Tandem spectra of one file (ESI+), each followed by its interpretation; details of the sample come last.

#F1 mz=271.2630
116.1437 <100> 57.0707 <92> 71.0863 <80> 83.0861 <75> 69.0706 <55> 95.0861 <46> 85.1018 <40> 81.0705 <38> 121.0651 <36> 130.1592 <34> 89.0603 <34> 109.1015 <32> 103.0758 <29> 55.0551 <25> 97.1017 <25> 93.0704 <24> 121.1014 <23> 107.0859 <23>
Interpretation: Low-mass fragments fit 103.0758 C5H11O2+, 97.1017 C7H13+, 89.0603 C4H9O2+, 85.1018 C6H13+, 83.0861 C6H11+, 71.0863 C5H11+, 69.0706 C5H9+, 57.0707 C4H9+, 55.0551 C4H7+. Commonly read as 89.0603 (polyethylene glycol unit), though other structures fit. RT 63.9 min.

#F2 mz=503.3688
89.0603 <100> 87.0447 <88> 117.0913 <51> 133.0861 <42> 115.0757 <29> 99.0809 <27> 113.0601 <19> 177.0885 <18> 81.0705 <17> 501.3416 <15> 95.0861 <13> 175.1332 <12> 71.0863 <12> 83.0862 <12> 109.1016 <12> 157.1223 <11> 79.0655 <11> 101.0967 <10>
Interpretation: Low-mass fragments fit 117.0913 C6H13O2+, 115.0757 C6H11O2+, 113.0601 C6H9O2+, 109.1016 C8H13+, 101.0967 C6H13O+, 99.0809 C6H11O+, 95.0861 C7H11+, 89.0603 C4H9O2+, 87.0447 C4H7O2+, 83.0862 C6H11+, 81.0705 C6H9+, 71.0863 C5H11+. Commonly read as 89.0603 (polyethylene glycol unit), though other structures fit. RT 63.6 min.

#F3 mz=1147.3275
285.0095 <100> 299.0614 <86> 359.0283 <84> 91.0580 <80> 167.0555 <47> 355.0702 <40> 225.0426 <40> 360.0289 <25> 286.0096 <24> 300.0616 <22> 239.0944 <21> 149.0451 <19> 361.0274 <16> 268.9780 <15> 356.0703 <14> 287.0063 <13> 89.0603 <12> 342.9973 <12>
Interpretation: Likely siloxane background ion. Estimated probability 0.95. RT 63.9 min.

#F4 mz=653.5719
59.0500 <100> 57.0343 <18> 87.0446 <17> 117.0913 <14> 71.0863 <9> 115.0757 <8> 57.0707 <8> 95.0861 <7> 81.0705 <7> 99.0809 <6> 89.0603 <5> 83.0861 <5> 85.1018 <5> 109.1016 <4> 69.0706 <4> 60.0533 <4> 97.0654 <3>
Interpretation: Low-mass fragments fit 117.0913 C6H13O2+, 115.0757 C6H11O2+, 99.0809 C6H11O+, 95.0861 C7H11+, 89.0603 C4H9O2+, 87.0446 C4H7O2+, 81.0705 C6H9+, 71.0863 C5H11+, 59.0500 C3H7O+, 57.0707 C4H9+, 57.0343 C3H5O+. RT 63.9 min.

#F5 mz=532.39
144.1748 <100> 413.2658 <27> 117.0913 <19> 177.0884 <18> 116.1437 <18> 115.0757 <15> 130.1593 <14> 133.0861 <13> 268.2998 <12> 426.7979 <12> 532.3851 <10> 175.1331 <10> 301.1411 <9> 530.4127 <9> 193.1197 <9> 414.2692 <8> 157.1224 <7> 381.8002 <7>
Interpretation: Low-mass fragments fit 144.1748 C9H22N+, 130.1593 C8H20N+, 117.0913 C6H13O2+, 116.1437 C7H18N+, 115.0757 C6H11O2+. RT 64.0 min.

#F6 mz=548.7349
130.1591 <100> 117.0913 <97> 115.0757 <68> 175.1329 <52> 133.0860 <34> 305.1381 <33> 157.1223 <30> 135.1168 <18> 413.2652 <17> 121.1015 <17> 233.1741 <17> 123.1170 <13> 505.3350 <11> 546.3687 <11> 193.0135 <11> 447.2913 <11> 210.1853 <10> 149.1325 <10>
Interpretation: Low-mass fragments fit 149.1325 C11H17+, 135.1168 C10H15+, 130.1591 C8H20N+, 123.1170 C9H15+, 121.1015 C9H13+, 117.0913 C6H13O2+, 115.0757 C6H11O2+. RT 63.8 min.

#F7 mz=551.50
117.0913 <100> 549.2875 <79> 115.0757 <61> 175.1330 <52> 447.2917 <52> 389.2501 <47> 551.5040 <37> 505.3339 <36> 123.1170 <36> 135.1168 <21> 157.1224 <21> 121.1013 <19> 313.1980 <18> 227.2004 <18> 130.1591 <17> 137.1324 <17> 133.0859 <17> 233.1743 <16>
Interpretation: Low-mass fragments fit 135.1168 C10H15+, 130.1591 C8H20N+, 123.1170 C9H15+, 121.1013 C9H13+, 117.0913 C6H13O2+, 115.0757 C6H11O2+. RT 63.6 min.

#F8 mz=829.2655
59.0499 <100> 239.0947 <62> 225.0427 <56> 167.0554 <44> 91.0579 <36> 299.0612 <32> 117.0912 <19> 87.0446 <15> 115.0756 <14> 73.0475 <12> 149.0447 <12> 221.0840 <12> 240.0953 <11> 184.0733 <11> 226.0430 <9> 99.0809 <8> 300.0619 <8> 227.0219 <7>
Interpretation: Low-mass fragments fit 117.0912 C6H13O2+, 115.0756 C6H11O2+, 99.0809 C6H11O+, 87.0446 C4H7O2+, 59.0499 C3H7O+. RT 63.8 min.

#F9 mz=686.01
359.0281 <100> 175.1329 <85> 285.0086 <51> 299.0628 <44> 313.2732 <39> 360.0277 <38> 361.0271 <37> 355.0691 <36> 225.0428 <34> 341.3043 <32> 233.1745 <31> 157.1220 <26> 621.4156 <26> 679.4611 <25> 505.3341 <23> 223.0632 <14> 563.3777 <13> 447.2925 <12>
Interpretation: Unknown. RT 63.8 min.

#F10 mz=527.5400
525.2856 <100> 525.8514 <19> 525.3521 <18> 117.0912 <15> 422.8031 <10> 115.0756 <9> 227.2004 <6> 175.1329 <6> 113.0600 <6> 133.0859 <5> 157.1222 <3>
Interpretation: Low-mass fragments fit 115.0756 C6H11O2+, 113.0600 C6H9O2+. RT 64.0 min.

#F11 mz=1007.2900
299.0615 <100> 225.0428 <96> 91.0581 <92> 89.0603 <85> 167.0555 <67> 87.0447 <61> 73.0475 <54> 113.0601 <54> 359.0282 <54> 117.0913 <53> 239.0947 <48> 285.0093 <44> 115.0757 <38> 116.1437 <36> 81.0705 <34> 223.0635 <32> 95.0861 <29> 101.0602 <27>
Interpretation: Low-mass fragments fit 117.0913 C6H13O2+, 116.1437 C7H18N+, 115.0757 C6H11O2+, 113.0601 C6H9O2+, 101.0602 C5H9O2+, 95.0861 C7H11+, 89.0603 C4H9O2+, 87.0447 C4H7O2+, 81.0705 C6H9+. Commonly read as 89.0603 (polyethylene glycol unit), though other structures fit. RT 63.7 min.

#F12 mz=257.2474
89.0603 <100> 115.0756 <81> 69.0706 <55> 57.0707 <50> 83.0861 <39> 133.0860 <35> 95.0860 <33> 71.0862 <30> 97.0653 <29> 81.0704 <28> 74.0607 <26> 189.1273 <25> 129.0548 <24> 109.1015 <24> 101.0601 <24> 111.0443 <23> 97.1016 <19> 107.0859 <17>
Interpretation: Low-mass fragments fit 115.0756 C6H11O2+, 101.0601 C5H9O2+, 97.1016 C7H13+, 89.0603 C4H9O2+, 83.0861 C6H11+, 71.0862 C5H11+, 69.0706 C5H9+, 57.0707 C4H9+. Commonly read as 89.0603 (polyethylene glycol unit), though other structures fit. RT 63.9 min.

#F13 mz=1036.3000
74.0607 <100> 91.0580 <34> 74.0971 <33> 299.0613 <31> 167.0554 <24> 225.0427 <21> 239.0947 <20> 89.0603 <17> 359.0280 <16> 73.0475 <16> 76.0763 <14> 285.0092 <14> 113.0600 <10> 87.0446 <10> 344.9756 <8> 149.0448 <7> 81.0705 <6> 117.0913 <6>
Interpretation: Low-mass fragments fit 117.0913 C6H13O2+, 113.0600 C6H9O2+, 89.0603 C4H9O2+, 87.0446 C4H7O2+, 81.0705 C6H9+, 76.0763 C3H10NO+, 74.0971 C4H12N+, 74.0607 C3H8NO+. Commonly read as 89.0603 (polyethylene glycol unit), though other structures fit. RT 63.8 min.

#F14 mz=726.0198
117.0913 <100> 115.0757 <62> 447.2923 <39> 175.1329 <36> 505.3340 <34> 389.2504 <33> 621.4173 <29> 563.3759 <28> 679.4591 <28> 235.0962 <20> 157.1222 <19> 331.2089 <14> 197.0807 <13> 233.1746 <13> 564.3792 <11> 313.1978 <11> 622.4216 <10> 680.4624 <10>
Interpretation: Low-mass fragments fit 117.0913 C6H13O2+, 115.0757 C6H11O2+. RT 63.6 min.

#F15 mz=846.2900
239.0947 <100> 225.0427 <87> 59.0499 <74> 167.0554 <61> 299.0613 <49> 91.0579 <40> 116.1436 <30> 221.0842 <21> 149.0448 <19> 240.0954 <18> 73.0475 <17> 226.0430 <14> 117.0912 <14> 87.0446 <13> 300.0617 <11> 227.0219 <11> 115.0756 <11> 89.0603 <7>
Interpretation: Likely siloxane background ion. Estimated probability 0.95. RT 63.8 min.

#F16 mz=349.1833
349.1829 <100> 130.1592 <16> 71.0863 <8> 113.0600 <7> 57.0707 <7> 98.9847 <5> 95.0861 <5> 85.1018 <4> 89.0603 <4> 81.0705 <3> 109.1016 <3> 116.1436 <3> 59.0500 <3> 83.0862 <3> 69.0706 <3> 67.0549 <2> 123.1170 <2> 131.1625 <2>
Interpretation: Low-mass fragments fit 130.1592 C8H20N+, 123.1170 C9H15+, 116.1436 C7H18N+, 113.0600 C6H9O2+, 109.1016 C8H13+, 95.0861 C7H11+, 89.0603 C4H9O2+, 85.1018 C6H13+, 83.0862 C6H11+, 81.0705 C6H9+, 71.0863 C5H11+, 69.0706 C5H9+, 67.0549 C5H7+, 59.0500 C3H7O+, 57.0707 C4H9+. Commonly read as 89.0603 (polyethylene glycol unit), though other structures fit. RT 63.7 min.

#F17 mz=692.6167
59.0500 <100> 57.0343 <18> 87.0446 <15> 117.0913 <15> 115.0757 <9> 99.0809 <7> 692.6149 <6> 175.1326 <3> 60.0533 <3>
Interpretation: Low-mass fragments fit 117.0913 C6H13O2+, 115.0757 C6H11O2+, 99.0809 C6H11O+, 87.0446 C4H7O2+, 59.0500 C3H7O+, 57.0343 C3H5O+. RT 63.9 min.

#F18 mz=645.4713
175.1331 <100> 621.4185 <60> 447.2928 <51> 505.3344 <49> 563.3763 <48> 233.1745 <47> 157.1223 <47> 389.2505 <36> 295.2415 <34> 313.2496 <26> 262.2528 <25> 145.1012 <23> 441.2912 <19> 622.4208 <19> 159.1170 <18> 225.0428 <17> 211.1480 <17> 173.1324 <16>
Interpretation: Low-mass fragments fit 159.1170 C12H15+, 145.1012 C11H13+. RT 63.8 min.

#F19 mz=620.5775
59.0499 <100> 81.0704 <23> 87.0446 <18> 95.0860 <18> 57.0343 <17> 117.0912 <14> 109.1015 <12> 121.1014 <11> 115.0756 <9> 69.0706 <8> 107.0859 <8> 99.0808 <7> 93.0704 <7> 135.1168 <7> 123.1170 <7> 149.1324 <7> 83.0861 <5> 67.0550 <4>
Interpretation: Low-mass fragments fit 135.1168 C10H15+, 123.1170 C9H15+, 121.1014 C9H13+, 117.0912 C6H13O2+, 115.0756 C6H11O2+, 109.1015 C8H13+, 107.0859 C8H11+, 99.0808 C6H11O+, 95.0860 C7H11+, 93.0704 C7H9+, 87.0446 C4H7O2+, 81.0704 C6H9+, 69.0706 C5H9+, 59.0499 C3H7O+, 57.0343 C3H5O+. RT 64.1 min.

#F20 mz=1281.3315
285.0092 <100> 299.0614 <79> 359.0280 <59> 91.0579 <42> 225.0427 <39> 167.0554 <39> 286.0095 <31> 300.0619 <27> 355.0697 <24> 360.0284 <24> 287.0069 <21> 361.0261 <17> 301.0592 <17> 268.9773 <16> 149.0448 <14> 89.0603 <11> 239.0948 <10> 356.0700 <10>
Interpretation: Likely siloxane background ion. Estimated probability 0.95. RT 64.1 min.

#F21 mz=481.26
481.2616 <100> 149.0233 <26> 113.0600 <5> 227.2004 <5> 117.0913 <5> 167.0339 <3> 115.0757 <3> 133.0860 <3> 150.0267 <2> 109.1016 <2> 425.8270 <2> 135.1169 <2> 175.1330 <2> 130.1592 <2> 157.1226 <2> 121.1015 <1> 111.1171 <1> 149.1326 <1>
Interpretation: Low-mass fragments fit 149.1326 C11H17+, 135.1169 C10H15+, 130.1592 C8H20N+, 121.1015 C9H13+, 117.0913 C6H13O2+, 115.0757 C6H11O2+, 113.0600 C6H9O2+, 111.1171 C8H15+, 109.1016 C8H13+. RT 64.1 min.

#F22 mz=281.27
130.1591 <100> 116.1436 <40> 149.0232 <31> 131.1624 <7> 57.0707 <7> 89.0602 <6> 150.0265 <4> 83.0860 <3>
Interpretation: Low-mass fragments fit 130.1591 C8H20N+, 116.1436 C7H18N+, 57.0707 C4H9+. RT 64.0 min.

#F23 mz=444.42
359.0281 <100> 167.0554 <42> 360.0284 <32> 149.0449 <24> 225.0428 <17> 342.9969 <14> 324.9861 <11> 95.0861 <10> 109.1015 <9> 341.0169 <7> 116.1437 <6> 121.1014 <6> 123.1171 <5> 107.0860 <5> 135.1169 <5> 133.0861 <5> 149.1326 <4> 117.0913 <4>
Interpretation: Low-mass fragments fit 123.1171 C9H15+, 121.1014 C9H13+, 116.1437 C7H18N+, 109.1015 C8H13+, 107.0860 C8H11+, 95.0861 C7H11+. RT 63.9 min.

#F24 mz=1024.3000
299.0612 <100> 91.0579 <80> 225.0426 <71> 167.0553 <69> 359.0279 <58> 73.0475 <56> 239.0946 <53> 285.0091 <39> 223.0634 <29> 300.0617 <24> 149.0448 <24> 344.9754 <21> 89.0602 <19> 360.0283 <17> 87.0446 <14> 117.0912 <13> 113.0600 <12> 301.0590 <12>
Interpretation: Low-mass fragments fit 113.0600 C6H9O2+, 89.0602 C4H9O2+, 87.0446 C4H7O2+. Commonly read as 89.0602 (polyethylene glycol unit), though other structures fit. RT 63.8 min.

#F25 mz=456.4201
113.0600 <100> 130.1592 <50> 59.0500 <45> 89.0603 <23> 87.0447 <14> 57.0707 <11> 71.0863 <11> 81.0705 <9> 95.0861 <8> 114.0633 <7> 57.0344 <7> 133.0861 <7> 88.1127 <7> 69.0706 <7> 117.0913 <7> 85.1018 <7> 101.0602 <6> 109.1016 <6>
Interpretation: Low-mass fragments fit 130.1592 C8H20N+, 117.0913 C6H13O2+, 113.0600 C6H9O2+, 109.1016 C8H13+, 101.0602 C5H9O2+, 95.0861 C7H11+, 89.0603 C4H9O2+, 88.1127 C5H14N+, 87.0447 C4H7O2+, 85.1018 C6H13+, 81.0705 C6H9+, 71.0863 C5H11+, 69.0706 C5H9+, 59.0500 C3H7O+, 57.0707 C4H9+, 57.0344 C3H5O+. Commonly read as 89.0603 (polyethylene glycol unit), though other structures fit. RT 63.9 min.

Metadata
Species: Theonella swinhoei
MS platform: Q Exactive
Preparation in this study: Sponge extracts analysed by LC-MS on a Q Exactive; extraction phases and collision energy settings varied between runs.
Dataset: Theonella swinhoei (white chemotype)
